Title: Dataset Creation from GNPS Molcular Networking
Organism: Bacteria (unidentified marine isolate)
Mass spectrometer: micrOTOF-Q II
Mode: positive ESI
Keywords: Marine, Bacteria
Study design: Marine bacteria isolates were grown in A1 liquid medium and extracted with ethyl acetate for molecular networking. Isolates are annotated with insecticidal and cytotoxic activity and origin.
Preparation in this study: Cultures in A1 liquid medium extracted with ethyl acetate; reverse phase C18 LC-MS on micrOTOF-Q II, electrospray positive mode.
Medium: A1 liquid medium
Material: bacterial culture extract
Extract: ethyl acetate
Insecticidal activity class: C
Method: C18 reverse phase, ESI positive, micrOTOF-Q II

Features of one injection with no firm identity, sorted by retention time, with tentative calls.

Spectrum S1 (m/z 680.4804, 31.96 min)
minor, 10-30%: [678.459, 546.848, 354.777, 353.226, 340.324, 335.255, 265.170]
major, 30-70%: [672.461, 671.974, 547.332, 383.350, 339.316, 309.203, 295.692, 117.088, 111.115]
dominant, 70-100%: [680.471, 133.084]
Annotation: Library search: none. No formula scored well. Fragments with one fitting formula: 111.115 C8H15+.

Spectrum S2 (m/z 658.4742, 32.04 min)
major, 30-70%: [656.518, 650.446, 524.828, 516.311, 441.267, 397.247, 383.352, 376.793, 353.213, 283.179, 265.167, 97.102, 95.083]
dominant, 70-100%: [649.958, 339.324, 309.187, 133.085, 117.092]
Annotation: Ion formula probably C32H68NO12+. (p = 0.58).
Annotated peaks: 97.102 C7H13+; 117.092 C6H13O2+; 133.085 C6H13O3+; 309.187 C14H29O7+; 339.324 C22H43O2+; 441.267 C20H41O10+

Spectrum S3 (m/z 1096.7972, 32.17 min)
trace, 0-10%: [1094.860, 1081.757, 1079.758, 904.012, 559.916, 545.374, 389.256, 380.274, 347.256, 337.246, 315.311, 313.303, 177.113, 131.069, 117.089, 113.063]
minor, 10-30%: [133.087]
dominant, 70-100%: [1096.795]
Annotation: Ion C54H114NO20+, likely [M+NH4]+ of C54H110O20; structure open. A better scan would help confirm this. (p = 0.86).
Chance of each structure for C54H110O20 [M+NH4]+: CCCCCCCCCCCCCCCCOCCOCCOCCOCCOCCOCCOCCOCCOCCOCCOCCOCCOCCOCCOCCOCCOCCOCCOCCO, p=0.39; none of these, p=0.61
Annotated peaks: 117.089 C6H13O2+; 131.069 C6H11O3+; 133.087 C6H13O3+; 177.113 C8H17O4+; 347.256 C22H35O3+; 1079.758 C54H111O20+ (NH3 lost); 1096.795 precursor

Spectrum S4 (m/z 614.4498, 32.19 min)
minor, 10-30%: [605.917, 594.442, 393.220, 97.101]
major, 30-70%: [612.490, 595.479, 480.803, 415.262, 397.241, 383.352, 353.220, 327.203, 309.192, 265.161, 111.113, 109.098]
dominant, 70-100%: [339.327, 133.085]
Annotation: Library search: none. No formula scored well. Neutral losses: HF to 594.442. Fragments with one fitting formula: 97.101 C7H13+.

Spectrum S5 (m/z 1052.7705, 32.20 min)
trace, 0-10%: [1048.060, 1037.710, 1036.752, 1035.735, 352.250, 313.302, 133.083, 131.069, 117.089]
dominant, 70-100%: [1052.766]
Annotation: Ion formula probably C52H110NO19+. A better scan would help confirm this.

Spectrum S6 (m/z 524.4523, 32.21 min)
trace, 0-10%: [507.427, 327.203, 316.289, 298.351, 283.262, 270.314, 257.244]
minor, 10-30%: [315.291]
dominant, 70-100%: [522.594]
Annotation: Ion formula probably C28H62NO7+. Much of the strong signal is not assigned to this ion.

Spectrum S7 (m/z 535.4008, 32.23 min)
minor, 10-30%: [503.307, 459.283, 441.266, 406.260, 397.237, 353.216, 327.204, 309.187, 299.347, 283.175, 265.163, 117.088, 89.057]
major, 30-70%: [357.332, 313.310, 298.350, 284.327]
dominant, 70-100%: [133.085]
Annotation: Ion formula probably C32H55O6+. Much of the strong signal is not assigned to this ion.

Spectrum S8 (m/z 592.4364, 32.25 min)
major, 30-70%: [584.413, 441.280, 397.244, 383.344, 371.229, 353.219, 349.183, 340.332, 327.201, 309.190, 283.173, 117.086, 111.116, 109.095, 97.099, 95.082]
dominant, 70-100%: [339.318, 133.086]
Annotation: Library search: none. No formula scored well. Fragments with one fitting formula: 111.116 C8H15+, 97.099 C7H13+.

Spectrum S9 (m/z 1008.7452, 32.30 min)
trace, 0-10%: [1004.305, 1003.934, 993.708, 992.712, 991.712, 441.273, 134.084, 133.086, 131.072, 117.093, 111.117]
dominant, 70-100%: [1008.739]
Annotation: Ion formula probably C50H106NO18+. (p = 0.90).
Annotated peaks: 111.117 C8H15+; 133.086 C6H13O3+; 441.273 C31H37O2+; 991.712 C50H103O18+ (NH3 lost); 992.712 C49H102NO18+ (CH4 lost); 1008.739 precursor

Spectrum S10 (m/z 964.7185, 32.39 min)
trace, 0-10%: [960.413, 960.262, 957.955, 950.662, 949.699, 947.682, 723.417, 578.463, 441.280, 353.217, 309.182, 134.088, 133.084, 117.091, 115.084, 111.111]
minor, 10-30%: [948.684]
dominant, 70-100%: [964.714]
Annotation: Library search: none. No formula scored well. Neutral losses: NH3 to 947.682.

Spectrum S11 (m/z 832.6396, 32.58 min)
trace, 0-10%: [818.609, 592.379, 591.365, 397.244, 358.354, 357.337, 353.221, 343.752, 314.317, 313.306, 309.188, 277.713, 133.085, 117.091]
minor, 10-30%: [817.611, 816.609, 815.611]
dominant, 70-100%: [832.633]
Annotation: Ion formula probably C42H90NO14+. (p = 0.80).
Annotated peaks: 117.091 C6H13O2+; 133.085 C6H13O3+; 309.188 C14H29O7+; 313.306 C20H41O2+; 353.221 C27H29+; 357.337 C22H45O3+; 397.244 C18H37O9+; 815.611 C42H87O14+ (NH3 lost); 816.609 C41H86NO14+ (CH4 lost); 832.633 precursor

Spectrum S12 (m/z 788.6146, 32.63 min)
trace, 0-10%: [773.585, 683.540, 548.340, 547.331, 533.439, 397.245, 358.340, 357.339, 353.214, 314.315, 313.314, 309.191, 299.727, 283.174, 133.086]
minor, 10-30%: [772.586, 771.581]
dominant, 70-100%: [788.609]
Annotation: Ion C40H86NO13+, likely [M+NH4]+ of C40H82O13; structure open. (p = 0.77).
Chance of each structure for C40H82O13 [M+NH4]+: CCCCCCCCCCCCCCCCOCCOCCOCCOCCOCCOCCOCCOCCOCCOCCOCCOCCO, p=0.46; CCCCCCCCC(CCCCCC)COCCOCCOCCOCCOCCOCCOCCOCCOCCOCCOCCOCCO, p=0.06; CCCCCCCCCCCCC(CC)COCCOCCOCCOCCOCCOCCOCCOCCOCCOCCOCCOCCO, p=0.03; none of these, p=0.45
Annotated peaks: 133.086 C6H13O3+; 283.174 C12H27O7+; 309.191 C14H29O7+; 353.214 C16H33O8+; 547.331 C24H51O13+; 771.581 C40H83O13+ (NH3 lost); 788.609 precursor

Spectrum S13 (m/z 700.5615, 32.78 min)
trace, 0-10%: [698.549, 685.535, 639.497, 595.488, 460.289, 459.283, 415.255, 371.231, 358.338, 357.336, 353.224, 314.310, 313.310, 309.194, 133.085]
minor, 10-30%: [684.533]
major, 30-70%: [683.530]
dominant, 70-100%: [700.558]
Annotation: Ion C36H78NO11+, likely [M+NH4]+ of C36H74O11; structure open. Likely class: Organooxygen compounds. (p = 0.87).
Chance of each structure for C36H74O11 [M+NH4]+: CCCCCCCCCCCCCCCCOCCOCCOCCOCCOCCOCCOCCOCCOCCOCCO, p=0.48; none of these, p=0.52
Annotated peaks: 133.085 C6H13O3+; 313.310 C20H41O2+; 357.336 C22H45O3+; 459.283 C20H43O11+; 683.530 C36H75O11+ (NH3 lost); 700.558 precursor

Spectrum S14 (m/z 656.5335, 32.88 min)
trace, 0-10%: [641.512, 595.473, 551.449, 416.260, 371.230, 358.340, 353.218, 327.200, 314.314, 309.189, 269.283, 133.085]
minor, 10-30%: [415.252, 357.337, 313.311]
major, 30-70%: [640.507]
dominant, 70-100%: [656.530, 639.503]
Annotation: [M+NH4]+ of C34H70O10; a weak lead is CCCCCCCCCCCCCCCCOCCOCCOCCOCCOCCOCCOCCOCCOCCO or something close to it. Likely class: Organooxygen compounds. (p = 0.52).
Chance of each structure for C34H70O10 [M+NH4]+: CCCCCCCCCCCCCCCCOCCOCCOCCOCCOCCOCCOCCOCCOCCO, p=0.52; none of these, p=0.48
Annotated peaks: 313.311 C20H41O2+; 415.252 C18H39O10+; 639.503 C34H71O10+ (NH3 lost); 656.530 precursor

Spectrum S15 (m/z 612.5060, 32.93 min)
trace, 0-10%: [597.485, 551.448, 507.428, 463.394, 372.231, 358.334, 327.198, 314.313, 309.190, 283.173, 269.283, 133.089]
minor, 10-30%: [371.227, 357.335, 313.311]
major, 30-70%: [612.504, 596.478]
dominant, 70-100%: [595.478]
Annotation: [M+NH4]+ of C32H66O9; a weak lead is CCCCCCCCCCCCCCCCOCCOCCOCCOCCOCCOCCOCCOCCO or something close to it. Likely class: Organooxygen compounds. (p = 0.58).
Chance of each structure for C32H66O9 [M+NH4]+: CCCCCCCCCCCCCCCCOCCOCCOCCOCCOCCOCCOCCOCCO, p=0.58; none of these, p=0.42
Annotated peaks: 313.311 C20H41O2+; 371.227 C16H35O9+; 551.448 C30H63O8+ (C2H7NO lost); 595.478 C32H67O9+ (NH3 lost); 612.504 precursor

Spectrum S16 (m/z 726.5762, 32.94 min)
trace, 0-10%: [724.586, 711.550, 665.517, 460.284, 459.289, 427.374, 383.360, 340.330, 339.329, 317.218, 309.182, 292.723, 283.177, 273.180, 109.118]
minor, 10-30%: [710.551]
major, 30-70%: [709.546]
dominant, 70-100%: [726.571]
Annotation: Ion C38H80NO11+, likely [M+NH4]+ of C38H76O11; structure open. A better scan would help confirm this. (p = 0.78).
Chance of each structure for C38H76O11 [M+NH4]+: CCCCCCCCC=CCCCCCCCCOCCOCCOCCOCCOCCOCCOCCOCCOCCOCCO, p=0.38; none of these, p=0.62
Annotated peaks: 309.182 C21H25O2+; 665.517 C36H73O10+ (C2H7NO lost); 709.546 C38H77O11+ (NH3 lost); 726.571 precursor

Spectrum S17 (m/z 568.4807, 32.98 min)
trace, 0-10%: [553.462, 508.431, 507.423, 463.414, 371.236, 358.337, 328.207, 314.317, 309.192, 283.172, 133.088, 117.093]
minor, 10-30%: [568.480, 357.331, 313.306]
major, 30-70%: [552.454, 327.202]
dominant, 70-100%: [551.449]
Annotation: [M+NH4]+ of C30H62O8; a weak lead is CCCCCCCCCCCCCCCCOCCOCCOCCOCCOCCOCCOCCO or something close to it. (p = 0.52).
Chance of each structure for C30H62O8 [M+NH4]+: CCCCCCCCCCCCCCCCOCCOCCOCCOCCOCCOCCOCCO, p=0.52; CCCCCCCCC(CCCCCC)COCCOCCOCCOCCOCCOCCOCCO, p=0.04; none of these, p=0.44
Annotated peaks: 327.202 C14H31O8+; 507.423 C28H59O7+ (C2H7NO lost); 551.449 C30H63O8+ (NH3 lost); 568.480 precursor

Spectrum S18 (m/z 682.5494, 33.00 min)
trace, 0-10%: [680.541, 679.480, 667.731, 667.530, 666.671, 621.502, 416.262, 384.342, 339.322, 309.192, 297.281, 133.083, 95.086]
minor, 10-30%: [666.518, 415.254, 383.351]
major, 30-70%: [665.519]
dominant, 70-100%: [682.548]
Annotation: Ion formula probably C36H76NO10+. (p = 0.84).
Annotated peaks: 95.086 C7H11+; 309.192 C14H29O7+; 339.322 C22H43O2+; 415.254 C18H39O10+; 665.519 C36H73O10+ (NH3 lost); 666.518 C35H72NO10+ (CH4 lost)

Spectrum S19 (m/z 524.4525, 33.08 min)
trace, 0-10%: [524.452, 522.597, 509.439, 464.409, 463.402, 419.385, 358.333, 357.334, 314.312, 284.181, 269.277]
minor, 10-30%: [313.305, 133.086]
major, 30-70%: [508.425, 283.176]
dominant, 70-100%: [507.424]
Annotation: [M+NH4]+ of C28H58O7; a weak lead is CCCCCCCCCCCCCCCCOCCOCCOCCOCCOCCOCCO or something close to it. (p = 0.52).
Chance of each structure for C28H58O7 [M+NH4]+: CCCCCCCCCCCCCCCCOCCOCCOCCOCCOCCOCCO, p=0.52; none of these, p=0.48
Annotated peaks: 463.402 C26H55O6+ (C2H7NO lost); 507.424 C28H59O7+ (NH3 lost); 524.452 precursor

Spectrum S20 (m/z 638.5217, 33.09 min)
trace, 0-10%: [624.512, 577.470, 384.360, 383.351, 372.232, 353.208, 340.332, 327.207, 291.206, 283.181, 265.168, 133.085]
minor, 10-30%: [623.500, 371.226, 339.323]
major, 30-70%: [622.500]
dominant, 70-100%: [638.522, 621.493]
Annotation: Ion C34H72NO9+, likely [M+NH4]+ of C34H68O9; structure open. (p = 0.85).
Chance of each structure for C34H68O9 [M+NH4]+: CCCCCCCCC=CCCCCCCCCOCCOCCOCCOCCOCCOCCOCCOCCO, p=0.40; none of these, p=0.60
Annotated peaks: 339.323 C22H43O2+; 371.226 C16H35O9+; 621.493 C34H69O9+ (NH3 lost); 638.522 precursor

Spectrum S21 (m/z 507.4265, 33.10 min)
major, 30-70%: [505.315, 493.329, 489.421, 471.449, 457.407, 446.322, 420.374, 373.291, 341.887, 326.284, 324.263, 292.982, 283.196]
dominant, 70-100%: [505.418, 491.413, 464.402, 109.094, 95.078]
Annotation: The ion is C28H59O7+. This ion alone may not settle the call. Much of the strong signal is not assigned to this ion.

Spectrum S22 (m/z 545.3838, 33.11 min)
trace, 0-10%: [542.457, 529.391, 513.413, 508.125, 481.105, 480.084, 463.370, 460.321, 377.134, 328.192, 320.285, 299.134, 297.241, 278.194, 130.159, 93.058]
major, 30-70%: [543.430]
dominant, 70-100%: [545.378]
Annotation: Ion formula probably C28H58KO7+. This ion alone may not settle the call.

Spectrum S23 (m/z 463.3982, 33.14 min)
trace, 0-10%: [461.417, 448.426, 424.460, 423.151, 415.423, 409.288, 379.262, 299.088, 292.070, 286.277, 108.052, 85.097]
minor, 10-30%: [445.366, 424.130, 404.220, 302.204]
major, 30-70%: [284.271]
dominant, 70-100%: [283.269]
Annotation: The ion is C26H55O6+. This ion alone may not settle the call. Much of the strong signal is not assigned to this ion.

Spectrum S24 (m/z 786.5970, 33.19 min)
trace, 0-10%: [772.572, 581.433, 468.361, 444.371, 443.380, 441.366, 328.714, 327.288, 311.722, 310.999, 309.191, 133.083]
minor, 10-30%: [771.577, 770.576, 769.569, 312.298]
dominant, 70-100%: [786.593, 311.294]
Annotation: Ion C40H84NO13+, likely [M+NH4]+ of C40H80O13; structure open. (p = 0.82).
Chance of each structure for C40H80O13 [M+NH4]+: CCCCCCCCCCCCCCCCCC(=O)OCCOCCOCCOCCOCCOCCOCCOCCOCCOCCOCCO, p=0.46; none of these, p=0.54
Annotated peaks: 311.294 C20H39O2+; 769.569 C40H81O13+ (NH3 lost); 772.572 C39H82NO13+ (CH2 lost); 786.593 precursor

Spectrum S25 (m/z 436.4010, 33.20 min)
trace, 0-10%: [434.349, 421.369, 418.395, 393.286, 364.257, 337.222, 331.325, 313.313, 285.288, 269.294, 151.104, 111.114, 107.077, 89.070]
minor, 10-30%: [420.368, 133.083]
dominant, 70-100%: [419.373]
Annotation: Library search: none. No formula scored well. Neutral losses: NH3 to 419.373.
